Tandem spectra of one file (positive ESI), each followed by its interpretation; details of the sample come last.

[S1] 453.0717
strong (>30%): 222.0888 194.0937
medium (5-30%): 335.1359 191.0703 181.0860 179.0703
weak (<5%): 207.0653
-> Candidate ion formulas, none certain: C17H17N4O9S+ (93% of fragment height). Eluted at 8.1 min.

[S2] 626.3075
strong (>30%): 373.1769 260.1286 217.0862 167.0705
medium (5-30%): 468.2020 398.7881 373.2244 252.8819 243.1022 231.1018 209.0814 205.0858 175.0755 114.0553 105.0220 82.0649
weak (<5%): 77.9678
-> By mass alone: 167.0705 C9H11O3+, 114.0553 C5H8NO2+, 82.0649 C5H8N+. Eluted at 8.8 min.

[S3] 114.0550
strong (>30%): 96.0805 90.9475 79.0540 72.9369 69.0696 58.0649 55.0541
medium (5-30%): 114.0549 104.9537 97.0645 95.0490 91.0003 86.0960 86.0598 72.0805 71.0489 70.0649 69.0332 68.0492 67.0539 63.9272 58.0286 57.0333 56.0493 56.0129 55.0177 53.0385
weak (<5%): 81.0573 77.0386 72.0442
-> Tentative composition C5H8NO2+. Much of the strong signal is not assigned to this ion. Eluted at 9.8 min.

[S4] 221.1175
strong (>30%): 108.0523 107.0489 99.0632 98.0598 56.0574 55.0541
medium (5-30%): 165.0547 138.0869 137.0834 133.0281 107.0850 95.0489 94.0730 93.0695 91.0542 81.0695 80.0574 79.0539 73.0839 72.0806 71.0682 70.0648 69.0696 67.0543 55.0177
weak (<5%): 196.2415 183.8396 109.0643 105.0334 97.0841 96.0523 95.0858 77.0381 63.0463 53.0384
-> Neutral losses: C4H8 to 165.0547. By mass alone: 107.0850 C8H11+, 107.0489 C7H7O+, 98.0598 C5H8NO+, 95.0489 C6H7O+, 93.0695 C7H9+, 91.0542 C7H7+, 81.0695 C6H9+, 79.0539 C6H7+, 72.0806 C4H10N+, 70.0648 C4H8N+, 69.0696 C5H9+, 67.0543 C5H7+, 55.0541 C4H7+, 55.0177 C3H3O+. Eluted at 10.3 min.

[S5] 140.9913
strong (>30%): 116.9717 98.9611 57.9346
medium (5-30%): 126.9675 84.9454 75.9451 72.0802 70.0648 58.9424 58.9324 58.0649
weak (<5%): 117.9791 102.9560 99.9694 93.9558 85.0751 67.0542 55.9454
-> Reads as inorganic or metal-containing ion. (p = 0.80). Eluted at 10.6 min.

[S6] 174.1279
strong (>30%): 174.1277 [C12H16N+ precursor] 132.0806 [C9H10N+ (C3H6 lost)] 118.0650 [C8H8N+ (C4H8 lost)] 56.9347 55.9342
medium (5-30%): 159.1040 [C11H13N+•] 158.0962 [C11H12N+ (CH4 lost)] 156.0721 145.0885 [C10H11N+•] 144.0806 [C10H10N+ (C2H6 lost)] 131.0727 [C9H9N+•] 130.0647 [C9H8N+ (C3H8 lost)] 117.0566 [C8H7N+•] 106.0648 [C7H8N+ (C5H8 lost)] 91.0541 [C7H7+ (C5H9N lost)] 90.9477 72.9368 57.0697 [C4H9+]
-> Likely formula C12H15N ([M+H]+, ion C12H16N+). (p = 0.80). Eluted at 10.7 min.
Candidates for C12H15N [M+H]+, with the chance of each: 2,2,4-Trimethyl-1,2-dihydroquinoline, CC1=CC(C)(C)Nc2ccccc21 (0.46); 2,2,3-trimethyl-1H-quinoline, CC1=Cc2ccccc2NC1(C)C (0.06); other (0.48)

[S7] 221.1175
strong (>30%): 147.0449 57.0700 [C4H9+]
medium (5-30%): 179.9860 165.0558 155.0010 121.1018 [C9H13+] 119.0500 107.0857 [C8H11+] 105.0704 [C8H9+] 95.0857 [C7H11+] 81.0701 [C6H9+] 69.0700 [C5H9+]
weak (<5%): 74.9985
-> Likely formula C13H16O3 ([M+H]+, ion C13H17O3+). This scan alone may not settle the call. (p = 0.91). Eluted at 11.0 min.
Candidates for C13H16O3 [M+H]+, with the chance of each: 3-(3-tert-butyl-4-hydroxyphenyl)prop-2-enoic acid, CC(C)(C)c1cc(C=CC(=O)O)ccc1O (0.13); 3-(5-tert-butyl-2-hydroxyphenyl)prop-2-enoic acid, CC(C)(C)c1ccc(O)c(C=CC(=O)O)c1 (0.05); other (0.82)

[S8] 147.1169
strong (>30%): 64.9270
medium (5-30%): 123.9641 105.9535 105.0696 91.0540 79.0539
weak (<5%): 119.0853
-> Composition C11H15+; not identified further. Much of the strong signal is not assigned to this ion. Eluted at 11.1 min.

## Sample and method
Organism or sample type: Piper
Mass spectrometer: Orbitrap ID-X
Study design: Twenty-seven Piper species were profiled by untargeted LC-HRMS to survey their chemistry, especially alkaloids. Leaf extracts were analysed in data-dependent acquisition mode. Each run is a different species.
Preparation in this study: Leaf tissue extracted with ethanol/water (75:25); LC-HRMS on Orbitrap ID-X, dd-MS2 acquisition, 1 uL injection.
Extract: ethanol/water 75:25
Material: leaf
Method: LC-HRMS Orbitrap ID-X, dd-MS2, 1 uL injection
Project: Piper Plants LC-HRMS Screening
